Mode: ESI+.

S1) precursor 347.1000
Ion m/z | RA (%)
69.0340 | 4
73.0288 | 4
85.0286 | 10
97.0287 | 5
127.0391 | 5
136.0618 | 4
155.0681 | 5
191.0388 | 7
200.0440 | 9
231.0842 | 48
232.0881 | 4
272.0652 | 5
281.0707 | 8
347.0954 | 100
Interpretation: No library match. No confident formula. By mass alone: 85.0286 C4H5O2+, 73.0288 C3H5O2+. RT 0.3 min.

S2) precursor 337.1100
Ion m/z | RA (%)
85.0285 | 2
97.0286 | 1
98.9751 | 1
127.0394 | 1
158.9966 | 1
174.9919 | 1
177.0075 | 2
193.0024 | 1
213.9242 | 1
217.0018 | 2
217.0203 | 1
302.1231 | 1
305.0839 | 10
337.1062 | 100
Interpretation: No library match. No confident formula. Precursor loses CH4O to 305.0839. By mass alone: 85.0285 C4H5O2+. RT 0.3 min.

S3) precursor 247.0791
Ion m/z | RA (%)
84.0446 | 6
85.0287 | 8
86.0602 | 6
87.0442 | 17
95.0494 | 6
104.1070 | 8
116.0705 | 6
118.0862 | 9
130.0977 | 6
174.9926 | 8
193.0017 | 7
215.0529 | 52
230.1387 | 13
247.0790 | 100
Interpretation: C8H16NaO7+; most likely C8H16O7 as [M+Na]+. No structure assigned. A better scan would help confirm this. RT 0.4 min.
Candidates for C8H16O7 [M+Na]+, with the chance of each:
  2-(1,2-dihydroxyethyl)-6-methoxyoxane-3,4,5-triol, COC1OC(C(O)CO)C(O)C(O)C1O, p=8%
  2-(hydroxymethyl)-2,6-dimethoxyoxane-3,4,5-triol, COC1OC(CO)(OC)C(O)C(O)C1O, p=6%
  other, p=86%
Annotated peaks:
  247.0790: C8H16NaO7+ precursor
  215.0529: C7H12NaO6+ (loss of CH4O)
  95.0494: C6H7O+ (loss of C2H9NaO6)
  87.0442: C4H7O2+ (loss of C4H9NaO5)
  85.0287: C4H5O2+ (loss of C4H11NaO5)

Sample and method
Organism: Homo sapiens
Acquired on: Q Exactive
Study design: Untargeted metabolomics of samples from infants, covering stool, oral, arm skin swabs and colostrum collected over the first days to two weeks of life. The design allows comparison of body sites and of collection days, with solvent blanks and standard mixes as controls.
Extract: ethanol-water (9:1)
Method: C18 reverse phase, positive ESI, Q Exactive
Material: arm skin swab
Time: day 5
Tags: SEED, untargeted metabolomics, fecal
